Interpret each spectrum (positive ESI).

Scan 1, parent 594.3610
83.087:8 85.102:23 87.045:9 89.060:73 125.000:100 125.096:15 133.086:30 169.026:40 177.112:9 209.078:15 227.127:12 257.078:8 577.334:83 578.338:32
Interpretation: Neutral losses: NH3 to 577.334. By mass alone: 125.096 C8H13O+, 89.060 C4H9O2+, 87.045 C4H7O2+, 85.102 C6H13+. Possible markers: 89.060 (polyethylene glycol unit). Tentative formulas, best first: C30H53NNaO9+ 0.47. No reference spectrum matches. tR 280 s.

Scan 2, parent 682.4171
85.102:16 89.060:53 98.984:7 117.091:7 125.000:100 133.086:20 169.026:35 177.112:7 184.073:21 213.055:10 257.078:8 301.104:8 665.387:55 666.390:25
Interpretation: By mass alone: 117.091 C6H13O2+, 89.060 C4H9O2+, 85.102 C6H13+. Possible markers: 89.060 (polyethylene glycol unit). No confident formula. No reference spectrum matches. tR 281 s.

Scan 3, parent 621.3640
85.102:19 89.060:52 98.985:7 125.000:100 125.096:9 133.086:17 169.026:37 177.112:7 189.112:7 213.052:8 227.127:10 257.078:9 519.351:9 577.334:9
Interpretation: By mass alone: 89.060 C4H9O2+, 85.102 C6H13+. Possible markers: 89.060 (polyethylene glycol unit). No confident formula. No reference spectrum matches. tR 280 s.

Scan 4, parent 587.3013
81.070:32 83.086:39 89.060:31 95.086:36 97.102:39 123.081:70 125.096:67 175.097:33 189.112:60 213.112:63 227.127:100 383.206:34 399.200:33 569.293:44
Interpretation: Neutral losses: H2O to 569.293. By mass alone: 97.102 C7H13+, 95.086 C7H11+, 89.060 C4H9O2+, 83.086 C6H11+, 81.070 C6H9+. Possible markers: 89.060 (polyethylene glycol unit). Tentative formulas, best first: C27H48NaO12+ 0.34; C31H48NaO7S+ 0.09. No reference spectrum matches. tR 279 s.

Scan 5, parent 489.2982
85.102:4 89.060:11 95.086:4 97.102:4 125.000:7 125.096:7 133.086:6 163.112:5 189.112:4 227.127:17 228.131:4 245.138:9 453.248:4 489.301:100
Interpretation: By mass alone: 125.096 C8H13O+, 97.102 C7H13+, 95.086 C7H11+, 89.060 C4H9O2+, 85.102 C6H13+. Possible markers: 89.060 (polyethylene glycol unit). No confident formula. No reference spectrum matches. tR 265 s.

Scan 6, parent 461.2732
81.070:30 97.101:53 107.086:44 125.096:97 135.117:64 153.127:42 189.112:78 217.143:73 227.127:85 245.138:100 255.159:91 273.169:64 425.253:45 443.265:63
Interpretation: Tentative composition C23H41O9+. tR 269 s.
Peak formulas, by exact mass: m/z 81.070 C6H9+; m/z 97.101 C7H13+; m/z 107.086 C8H11+; m/z 125.096 C8H13O+; m/z 135.117 C10H15+; m/z 153.127 C10H17O+; m/z 189.112 C9H17O4+; m/z 217.143 C11H21O4+; m/z 227.127 C12H19O4+; m/z 245.138 C12H21O5+; m/z 255.159 C14H23O4+; m/z 273.169 C14H25O5+; m/z 425.253 C23H37O7+ loss of 2 H2O; m/z 443.265 C23H39O8+ loss of H2O

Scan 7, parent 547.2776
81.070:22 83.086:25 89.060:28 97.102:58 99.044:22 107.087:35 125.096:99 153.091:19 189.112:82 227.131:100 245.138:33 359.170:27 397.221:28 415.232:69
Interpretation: Ion C26H43O12+, likely [M+H]+ of C26H42O12; structure open. A better scan would help confirm this. tR 263 s.
Ranked candidates for C26H42O12 [M+H]+: O=C(O)CCCCC(=O)OCCCCOC(=O)CCCCC(=O)OCCCCOC(=O)CCCCC(=O)O (in silico), p=0.12; other, p=0.88
Peak formulas, by exact mass: m/z 81.070 C6H9+; m/z 83.086 C6H11+; m/z 89.060 C4H9O2+; m/z 97.102 C7H13+; m/z 99.044 C5H7O2+; m/z 125.096 C8H13O+; m/z 153.091 C9H13O2+; m/z 189.112 C9H17O4+; m/z 245.138 C12H21O5+; m/z 359.170 C17H27O8+; m/z 397.221 C21H33O7+; m/z 415.232 C21H35O8+

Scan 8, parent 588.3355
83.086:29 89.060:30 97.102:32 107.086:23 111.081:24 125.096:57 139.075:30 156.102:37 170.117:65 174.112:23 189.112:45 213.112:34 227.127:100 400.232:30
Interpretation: Tentative composition C29H50NO11+. tR 268 s.
Peak formulas, by exact mass: m/z 83.086 C6H11+; m/z 89.060 C4H9O2+; m/z 97.102 C7H13+; m/z 107.086 C8H11+; m/z 111.081 C7H11O+; m/z 125.096 C8H13O+; m/z 139.075 C8H11O2+; m/z 156.102 C8H14NO2+; m/z 170.117 C9H16NO2+; m/z 174.112 C8H16NO3+; m/z 189.112 C9H17O4+; m/z 213.112 C11H17O4+; m/z 227.127 C12H19O4+; m/z 400.232 C20H34NO7+

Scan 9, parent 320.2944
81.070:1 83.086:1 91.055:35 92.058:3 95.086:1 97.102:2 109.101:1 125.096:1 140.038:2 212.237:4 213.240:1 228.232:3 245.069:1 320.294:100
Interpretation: Ion C21H38NO+, likely [M]+ of C21H38NO; structure open. Class: Benzene and substituted derivatives. tR 280 s.
Ranked candidates for C21H38NO [M]+: benzyl-(2-hydroxydodecyl)-dimethylazanium, CCCCCCCCCCC(O)C[N+](C)(C)Cc1ccccc1, p=0.41; other, p=0.59
Peak formulas, by exact mass: m/z 83.086 C6H11+; m/z 91.055 C7H7+; m/z 95.086 C7H11+; m/z 97.102 C7H13+; m/z 212.237 C14H30N+; m/z 228.232 C14H30NO+ loss of C7H8; m/z 320.294 C21H38NO+ precursor

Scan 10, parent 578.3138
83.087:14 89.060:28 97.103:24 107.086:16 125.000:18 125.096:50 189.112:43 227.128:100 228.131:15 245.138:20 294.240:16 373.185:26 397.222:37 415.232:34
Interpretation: Tentative composition C27H48NO12+. tR 270 s.
Peak formulas, by exact mass: m/z 89.060 C4H9O2+; m/z 107.086 C8H11+; m/z 125.096 C8H13O+; m/z 189.112 C9H17O4+; m/z 227.128 C12H19O4+; m/z 245.138 C12H21O5+; m/z 373.185 C18H29O8+; m/z 397.222 C21H33O7+; m/z 415.232 C21H35O8+

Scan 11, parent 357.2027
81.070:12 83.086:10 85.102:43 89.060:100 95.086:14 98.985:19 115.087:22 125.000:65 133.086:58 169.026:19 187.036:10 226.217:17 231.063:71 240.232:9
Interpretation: Tentative composition C20H30NaO4+. Another ion of the same compound would help confirm this. tR 260 s.
Peak formulas, by exact mass: m/z 81.070 C6H9+; m/z 83.086 C6H11+; m/z 85.102 C6H13+; m/z 95.086 C7H11+; m/z 169.026 C9H6NaO2+; m/z 187.036 C9H8NaO3+; m/z 231.063 C11H12NaO4+

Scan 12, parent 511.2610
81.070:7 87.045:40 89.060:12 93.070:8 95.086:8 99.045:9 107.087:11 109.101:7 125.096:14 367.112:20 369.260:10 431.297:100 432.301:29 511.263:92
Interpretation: Neutral losses: HPO3 to 431.297. By mass alone: 109.101 C8H13+, 99.045 C5H7O2+, 95.086 C7H11+, 93.070 C7H9+, 89.060 C4H9O2+, 87.045 C4H7O2+, 81.070 C6H9+. No confident formula. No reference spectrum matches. tR 276 s.

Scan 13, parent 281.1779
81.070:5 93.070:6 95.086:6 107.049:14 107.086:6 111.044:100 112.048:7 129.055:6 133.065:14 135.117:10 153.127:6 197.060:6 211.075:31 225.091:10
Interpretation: By mass alone: 135.117 C10H15+, 107.086 C8H11+, 95.086 C7H11+, 93.070 C7H9+, 81.070 C6H9+. No confident formula. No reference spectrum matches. tR 256 s.

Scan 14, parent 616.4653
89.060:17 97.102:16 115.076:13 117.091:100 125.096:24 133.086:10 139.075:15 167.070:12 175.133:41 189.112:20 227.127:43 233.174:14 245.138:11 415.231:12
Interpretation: Likely PPG (10), CC(O)COC(C)COC(C)COC(C)COC(C)COC(C)COC(C)COC(C)COC(C)COC(C)CO or a close isomer (C30H62O11, [M+NH4]+). Class: Organooxygen compounds. A better scan would help confirm this. tR 269 s.
Ranked candidates for C30H62O11 [M+NH4]+: PPG (10), CC(O)COC(C)COC(C)COC(C)COC(C)COC(C)COC(C)COC(C)COC(C)COC(C)CO, p=0.38; CC(O)COC(C)COC(C)COC(C)COC(C)COCC(C)OCC(C)OCC(C)OCC(C)OCC(C)O, p=0.04; other, p=0.58
Peak formulas, by exact mass: m/z 89.060 C4H9O2+; m/z 97.102 C7H13+; m/z 115.076 C6H11O2+; m/z 117.091 C6H13O2+; m/z 125.096 C8H13O+; m/z 139.075 C8H11O2+; m/z 167.070 C9H11O3+; m/z 175.133 C9H19O3+; m/z 189.112 C9H17O4+; m/z 227.127 C12H19O4+; m/z 233.174 C12H25O4+; m/z 245.138 C12H21O5+

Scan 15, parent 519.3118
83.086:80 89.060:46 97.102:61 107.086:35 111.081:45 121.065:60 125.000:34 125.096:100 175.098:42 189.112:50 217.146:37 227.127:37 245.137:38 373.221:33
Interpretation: By mass alone: 121.065 C8H9O+, 111.081 C7H11O+, 107.086 C8H11+, 97.102 C7H13+, 89.060 C4H9O2+, 83.086 C6H11+. Possible markers: 89.060 (polyethylene glycol unit). No confident formula. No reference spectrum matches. tR 259 s.

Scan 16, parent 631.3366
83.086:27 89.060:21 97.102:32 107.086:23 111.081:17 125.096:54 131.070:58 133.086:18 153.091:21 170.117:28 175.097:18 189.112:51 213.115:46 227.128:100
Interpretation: By mass alone: 111.081 C7H11O+, 107.086 C8H11+, 97.102 C7H13+, 89.060 C4H9O2+, 83.086 C6H11+. Possible markers: 89.060 (polyethylene glycol unit). No confident formula. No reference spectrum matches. tR 274 s.

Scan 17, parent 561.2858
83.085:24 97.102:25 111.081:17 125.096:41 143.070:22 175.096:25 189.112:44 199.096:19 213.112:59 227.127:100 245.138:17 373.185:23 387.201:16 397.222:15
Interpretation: By mass alone: 111.081 C7H11O+, 97.102 C7H13+, 83.085 C6H11+. No confident formula. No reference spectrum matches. tR 266 s.

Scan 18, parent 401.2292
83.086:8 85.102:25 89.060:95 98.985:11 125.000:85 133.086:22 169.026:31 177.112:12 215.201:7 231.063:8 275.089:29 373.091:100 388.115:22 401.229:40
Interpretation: Tentative composition C17H38O8P+. Class: Organic phosphoric acids and derivatives. tR 266 s.
Peak formulas, by exact mass: m/z 83.086 C6H11+; m/z 85.102 C6H13+; m/z 89.060 C4H9O2+; m/z 98.985 H4O4P+; m/z 125.000 C2H6O4P+; m/z 169.026 C4H10O5P+; m/z 177.112 C8H17O4+; m/z 215.201 C13H27O2+; m/z 231.063 C6H16O7P+; m/z 275.089 C8H20O8P+; m/z 401.229 C17H38O8P+ precursor

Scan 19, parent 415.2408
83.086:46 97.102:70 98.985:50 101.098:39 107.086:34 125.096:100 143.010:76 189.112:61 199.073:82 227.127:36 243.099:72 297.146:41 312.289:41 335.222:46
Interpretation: By mass alone: 107.086 C8H11+, 97.102 C7H13+, 83.086 C6H11+. No confident formula. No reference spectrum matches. tR 270 s.

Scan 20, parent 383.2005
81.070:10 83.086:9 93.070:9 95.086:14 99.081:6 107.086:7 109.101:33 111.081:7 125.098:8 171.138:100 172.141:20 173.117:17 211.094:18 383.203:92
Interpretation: By mass alone: 111.081 C7H11O+, 109.101 C8H13+, 107.086 C8H11+, 99.081 C6H11O+, 95.086 C7H11+, 93.070 C7H9+, 83.086 C6H11+, 81.070 C6H9+. No confident formula. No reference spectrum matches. tR 274 s.

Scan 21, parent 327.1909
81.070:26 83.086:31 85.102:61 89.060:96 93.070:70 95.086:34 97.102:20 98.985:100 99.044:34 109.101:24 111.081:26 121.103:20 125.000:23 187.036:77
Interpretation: By mass alone: 111.081 C7H11O+, 109.101 C8H13+, 99.044 C5H7O2+, 97.102 C7H13+, 95.086 C7H11+, 93.070 C7H9+, 89.060 C4H9O2+, 85.102 C6H13+, 83.086 C6H11+, 81.070 C6H9+. Possible markers: 89.060 (polyethylene glycol unit). No confident formula. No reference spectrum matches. tR 276 s.

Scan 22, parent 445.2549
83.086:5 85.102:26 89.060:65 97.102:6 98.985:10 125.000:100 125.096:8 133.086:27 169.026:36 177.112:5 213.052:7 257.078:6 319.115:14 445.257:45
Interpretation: By mass alone: 97.102 C7H13+, 89.060 C4H9O2+, 85.102 C6H13+. Possible markers: 89.060 (polyethylene glycol unit). Tentative formulas, best first: C24H38NaO6+ 0.11. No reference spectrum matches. tR 272 s.

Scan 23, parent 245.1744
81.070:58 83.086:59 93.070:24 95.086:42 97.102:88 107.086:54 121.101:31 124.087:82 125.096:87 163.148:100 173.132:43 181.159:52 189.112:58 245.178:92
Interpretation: Neutral losses: C4H8 to 189.112, CH2O2 + H2O to 181.159. By mass alone: 125.096 C8H13O+, 124.087 C6H10N3+, 97.102 C7H13+, 95.086 C7H11+, 83.086 C6H11+, 81.070 C6H9+. No confident formula. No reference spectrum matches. tR 261 s.

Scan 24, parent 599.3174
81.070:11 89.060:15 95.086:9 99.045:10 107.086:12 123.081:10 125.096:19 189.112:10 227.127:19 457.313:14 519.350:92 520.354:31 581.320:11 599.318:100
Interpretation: Neutral losses: HPO3 to 519.350. By mass alone: 123.081 C8H11O+, 107.086 C8H11+, 95.086 C7H11+, 89.060 C4H9O2+, 81.070 C6H9+. Possible markers: 89.060 (polyethylene glycol unit). No confident formula. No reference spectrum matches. tR 281 s.

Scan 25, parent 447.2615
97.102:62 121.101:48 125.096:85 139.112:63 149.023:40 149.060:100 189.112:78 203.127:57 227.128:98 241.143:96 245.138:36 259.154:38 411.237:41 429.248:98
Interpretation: Tentative composition C22H39O9+. tR 258 s.
Peak formulas, by exact mass: m/z 97.102 C7H13+; m/z 121.101 C9H13+; m/z 125.096 C8H13O+; m/z 139.112 C9H15O+; m/z 149.023 C8H5O3+; m/z 149.060 C9H9O2+; m/z 189.112 C9H17O4+; m/z 203.127 C10H19O4+; m/z 227.128 C12H19O4+; m/z 241.143 C13H21O4+; m/z 245.138 C12H21O5+; m/z 259.154 C13H23O5+; m/z 411.237 C22H35O7+ loss of 2 H2O; m/z 429.248 C22H37O8+ loss of H2O

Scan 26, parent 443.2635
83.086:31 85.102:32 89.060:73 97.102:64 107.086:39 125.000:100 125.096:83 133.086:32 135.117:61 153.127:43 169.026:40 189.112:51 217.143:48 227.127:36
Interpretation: The ion is C23H39O8+. May be an in-source fragment. tR 273 s.
Peak formulas, by exact mass: m/z 83.086 C6H11+; m/z 85.102 C6H13+; m/z 89.060 C4H9O2+; m/z 97.102 C7H13+; m/z 107.086 C8H11+; m/z 125.096 C8H13O+; m/z 135.117 C10H15+; m/z 153.127 C10H17O+; m/z 189.112 C9H17O4+; m/z 217.143 C11H21O4+; m/z 227.127 C12H19O4+

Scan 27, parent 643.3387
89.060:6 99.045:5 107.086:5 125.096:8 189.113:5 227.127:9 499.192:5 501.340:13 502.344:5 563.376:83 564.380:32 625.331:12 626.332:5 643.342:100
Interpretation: Neutral losses: H2O to 625.331. Tentative formulas, best first: C36H52O8P+ 0.85. Top candidate: [M+H]+ of C36H51O8P. If C36H52O8P+: peaks explained: 625.331 C36H50O7P+, 563.376 C36H51O5+, 501.340 C34H45O3+, 227.127 C12H19O4+, 189.113 C9H17O4+, 125.096 C8H13O+, 107.086 C8H11+, 99.045 C5H7O2+. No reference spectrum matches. tR 281 s.

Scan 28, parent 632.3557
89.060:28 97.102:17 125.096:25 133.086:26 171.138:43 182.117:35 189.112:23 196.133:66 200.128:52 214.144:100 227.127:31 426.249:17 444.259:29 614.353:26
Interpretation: By mass alone: 97.102 C7H13+, 89.060 C4H9O2+. Possible markers: 89.060 (polyethylene glycol unit). Tentative formulas, best first: C31H55NO10P+ 0.25. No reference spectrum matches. tR 260 s.

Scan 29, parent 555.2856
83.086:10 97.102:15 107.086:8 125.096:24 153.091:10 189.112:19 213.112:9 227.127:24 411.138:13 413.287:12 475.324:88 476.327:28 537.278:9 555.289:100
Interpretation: Tentative formulas, best first: C32H44O6P+ 0.72. If C32H44O6P+: assigned ions: 537.278 C32H42O5P+, 475.324 C32H43O3+, 411.138 C23H24O5P+, 153.091 C9H13O2+, 125.096 C8H13O+, 107.086 C8H11+, 97.102 C7H13+, 83.086 C6H11+. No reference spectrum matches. tR 276 s.

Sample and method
Source given for the study: environmental samples
MS platform: Q-Exactive
Preparation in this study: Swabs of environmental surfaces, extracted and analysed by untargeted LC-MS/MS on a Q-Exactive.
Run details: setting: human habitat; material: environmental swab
Title: MS Human Habitat Group 2
Repository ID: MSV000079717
